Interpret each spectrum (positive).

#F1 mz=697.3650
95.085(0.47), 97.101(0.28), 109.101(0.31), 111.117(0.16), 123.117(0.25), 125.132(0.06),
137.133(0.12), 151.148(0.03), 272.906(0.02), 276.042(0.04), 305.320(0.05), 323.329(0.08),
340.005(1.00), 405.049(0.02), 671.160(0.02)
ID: Fragments with one fitting formula: 137.133 C10H17+, 125.132 C9H17+, 123.117 C9H15+, 111.117 C8H15+, 109.101 C8H13+, 97.101 C7H13+, 95.085 C7H11+. Eluted at 3529 s.

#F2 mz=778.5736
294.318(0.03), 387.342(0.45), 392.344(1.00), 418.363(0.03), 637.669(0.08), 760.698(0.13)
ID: Tentative composition C45H81NO7P+. Eluted at 3530 s.

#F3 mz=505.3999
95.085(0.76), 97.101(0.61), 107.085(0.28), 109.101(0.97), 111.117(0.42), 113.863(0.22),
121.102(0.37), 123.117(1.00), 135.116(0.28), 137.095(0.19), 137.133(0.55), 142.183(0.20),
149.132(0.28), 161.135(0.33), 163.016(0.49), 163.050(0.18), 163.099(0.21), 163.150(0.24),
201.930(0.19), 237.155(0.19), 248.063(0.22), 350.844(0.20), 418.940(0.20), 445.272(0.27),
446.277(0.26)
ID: Tentative formulas, best first: C30H53N2O4+ (56% of fragment height). Fragments with one fitting formula: 149.132 C11H17+, 135.116 C10H15+, 123.117 C9H15+, 121.102 C9H13+, 111.117 C8H15+, 109.101 C8H13+, 107.085 C8H11+, 97.101 C7H13+, 95.085 C7H11+. Eluted at 3532 s.

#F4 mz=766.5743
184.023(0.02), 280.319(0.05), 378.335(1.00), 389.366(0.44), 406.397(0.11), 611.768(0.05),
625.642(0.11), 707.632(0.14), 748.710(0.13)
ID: Composition C44H81NO7P+; not identified further. A better scan would help confirm this. Eluted at 3548 s.

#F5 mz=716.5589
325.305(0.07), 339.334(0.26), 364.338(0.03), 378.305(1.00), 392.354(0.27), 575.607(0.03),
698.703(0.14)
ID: Composition C40H79NO7P+; not identified further. Likely class: Glycerophospholipids. A better scan would help confirm this. Estimated probability 0.98. Eluted at 3581 s.

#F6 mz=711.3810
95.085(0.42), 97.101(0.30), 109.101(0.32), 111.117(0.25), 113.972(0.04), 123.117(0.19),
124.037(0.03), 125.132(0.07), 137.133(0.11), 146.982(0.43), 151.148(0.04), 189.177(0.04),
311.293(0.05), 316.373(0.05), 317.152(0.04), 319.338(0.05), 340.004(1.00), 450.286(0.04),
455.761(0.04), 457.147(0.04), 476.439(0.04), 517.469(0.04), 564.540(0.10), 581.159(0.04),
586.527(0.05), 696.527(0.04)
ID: Fragments with one fitting formula: 137.133 C10H17+, 125.132 C9H17+, 123.117 C9H15+, 111.117 C8H15+, 109.101 C8H13+, 97.101 C7H13+, 95.085 C7H11+. Eluted at 3632 s.

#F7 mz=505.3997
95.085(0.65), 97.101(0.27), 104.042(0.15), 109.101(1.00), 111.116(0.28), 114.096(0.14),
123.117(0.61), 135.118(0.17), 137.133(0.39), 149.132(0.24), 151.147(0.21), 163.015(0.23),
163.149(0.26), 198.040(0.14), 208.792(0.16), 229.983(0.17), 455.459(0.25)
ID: Fragments with one fitting formula: 149.132 C11H17+, 137.133 C10H17+, 123.117 C9H15+, 109.101 C8H13+, 97.101 C7H13+, 95.085 C7H11+. Eluted at 3634 s.

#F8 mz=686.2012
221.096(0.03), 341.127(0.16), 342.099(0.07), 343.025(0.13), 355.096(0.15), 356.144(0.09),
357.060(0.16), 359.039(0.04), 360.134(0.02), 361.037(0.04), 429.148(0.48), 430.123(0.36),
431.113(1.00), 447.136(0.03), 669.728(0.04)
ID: Reads as siloxane background ion. A better scan would help confirm this. Estimated probability 0.93. Eluted at 3653 s.

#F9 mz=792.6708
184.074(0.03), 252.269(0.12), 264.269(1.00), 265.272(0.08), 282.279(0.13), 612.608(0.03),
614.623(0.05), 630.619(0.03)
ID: Probably HexCer 42:2;O2, C48H91NO8, as [M+H-H2O]+. Estimated probability 0.82. Eluted at 3654 s.
Fragment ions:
252.269 = C17H34N+
264.269 = C18H34N+
282.279 = C18H36NO+
614.623 = C42H80NO+

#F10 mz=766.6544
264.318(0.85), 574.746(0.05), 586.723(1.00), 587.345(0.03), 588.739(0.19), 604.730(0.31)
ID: Composition C46H88NO7+; not identified further. A better scan would help confirm this. Some main peaks are unassigned, so the spectrum may be mixed. Eluted at 3658 s.

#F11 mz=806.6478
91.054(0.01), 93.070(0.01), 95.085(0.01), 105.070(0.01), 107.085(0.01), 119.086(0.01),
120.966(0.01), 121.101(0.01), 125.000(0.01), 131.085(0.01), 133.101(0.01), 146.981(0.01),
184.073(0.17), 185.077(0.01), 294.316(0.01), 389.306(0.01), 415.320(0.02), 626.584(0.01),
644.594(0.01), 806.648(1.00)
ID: Fragments with one fitting formula: 95.085 C7H11+, 93.070 C7H9+, 91.054 C7H7+. Eluted at 3667 s.

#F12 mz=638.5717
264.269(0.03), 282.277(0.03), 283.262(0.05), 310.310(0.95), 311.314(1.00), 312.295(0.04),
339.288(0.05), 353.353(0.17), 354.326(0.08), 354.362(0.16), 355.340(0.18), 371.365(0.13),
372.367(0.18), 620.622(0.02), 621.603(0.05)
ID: Tentative composition C39H76NO5+. Eluted at 3673 s.

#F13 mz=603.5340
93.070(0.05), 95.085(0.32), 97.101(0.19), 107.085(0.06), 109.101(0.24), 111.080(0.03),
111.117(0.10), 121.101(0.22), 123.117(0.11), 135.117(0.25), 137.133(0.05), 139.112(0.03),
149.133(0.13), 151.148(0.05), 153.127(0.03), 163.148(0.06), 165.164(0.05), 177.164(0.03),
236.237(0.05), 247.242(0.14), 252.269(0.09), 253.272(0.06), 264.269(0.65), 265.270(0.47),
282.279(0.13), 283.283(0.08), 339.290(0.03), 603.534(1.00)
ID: Fragments with one fitting formula: 165.164 C12H21+, 163.148 C12H19+, 151.148 C11H19+, 149.133 C11H17+, 137.133 C10H17+, 135.117 C10H15+, 123.117 C9H15+, 121.101 C9H13+, 111.117 C8H15+, 109.101 C8H13+, 107.085 C8H11+, 97.101 C7H13+, 95.085 C7H11+, 93.070 C7H9+. Eluted at 3678 s.

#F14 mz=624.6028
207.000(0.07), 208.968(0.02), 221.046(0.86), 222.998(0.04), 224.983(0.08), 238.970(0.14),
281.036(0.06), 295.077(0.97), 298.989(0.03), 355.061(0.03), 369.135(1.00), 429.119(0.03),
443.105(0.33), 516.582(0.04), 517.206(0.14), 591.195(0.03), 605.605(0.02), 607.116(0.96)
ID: Reads as siloxane background ion. A better scan would help confirm this. Estimated probability 0.93. Eluted at 3681 s.

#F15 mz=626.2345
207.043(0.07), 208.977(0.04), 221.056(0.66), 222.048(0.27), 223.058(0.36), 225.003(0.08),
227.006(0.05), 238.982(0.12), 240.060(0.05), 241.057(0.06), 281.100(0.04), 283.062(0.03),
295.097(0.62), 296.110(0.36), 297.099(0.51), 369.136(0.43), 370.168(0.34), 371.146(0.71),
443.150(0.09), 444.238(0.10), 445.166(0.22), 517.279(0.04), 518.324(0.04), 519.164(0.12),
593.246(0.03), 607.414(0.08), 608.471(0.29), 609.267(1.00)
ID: Reads as siloxane background ion. A better scan would help confirm this. Estimated probability 0.93. Eluted at 3684 s.

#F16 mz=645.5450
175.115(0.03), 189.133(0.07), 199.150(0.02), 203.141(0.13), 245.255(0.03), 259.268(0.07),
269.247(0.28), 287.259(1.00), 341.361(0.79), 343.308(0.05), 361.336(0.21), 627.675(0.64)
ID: Tentative composition C41H73O5+. Some main peaks are unassigned, so the spectrum may be mixed. Eluted at 3685 s.

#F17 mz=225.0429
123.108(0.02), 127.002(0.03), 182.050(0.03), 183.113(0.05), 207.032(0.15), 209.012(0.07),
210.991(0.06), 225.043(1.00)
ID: Reads as siloxane background ion. Estimated probability 0.95. Eluted at 3691 s.

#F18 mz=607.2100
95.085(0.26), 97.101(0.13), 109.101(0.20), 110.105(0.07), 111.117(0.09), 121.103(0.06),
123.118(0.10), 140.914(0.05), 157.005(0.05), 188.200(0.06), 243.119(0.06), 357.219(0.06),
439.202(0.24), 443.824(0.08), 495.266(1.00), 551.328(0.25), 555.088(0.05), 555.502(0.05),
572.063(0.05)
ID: Fragments with one fitting formula: 111.117 C8H15+, 109.101 C8H13+, 97.101 C7H13+, 95.085 C7H11+. Eluted at 3693 s.

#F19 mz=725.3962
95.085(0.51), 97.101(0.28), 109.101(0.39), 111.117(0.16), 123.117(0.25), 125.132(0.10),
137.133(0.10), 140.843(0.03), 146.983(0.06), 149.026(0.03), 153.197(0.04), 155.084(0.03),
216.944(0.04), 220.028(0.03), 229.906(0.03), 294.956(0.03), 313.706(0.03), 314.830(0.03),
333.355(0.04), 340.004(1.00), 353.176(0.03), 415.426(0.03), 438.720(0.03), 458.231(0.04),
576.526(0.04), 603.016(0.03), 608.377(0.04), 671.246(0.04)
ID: Fragments with one fitting formula: 137.133 C10H17+, 125.132 C9H17+, 123.117 C9H15+, 111.117 C8H15+, 109.101 C8H13+, 97.101 C7H13+, 95.085 C7H11+. Eluted at 3721 s.

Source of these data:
Sample origin: Homo sapiens
Acquired on: LTQ Orbitrap Velos
Material: primary lung fibroblasts
Method: lipidomics LC-MS/MS, positive mode, HSS T3, LTQ Orbitrap Velos
Time: 12 h
Treatment: icMERS-CoV infection
Title: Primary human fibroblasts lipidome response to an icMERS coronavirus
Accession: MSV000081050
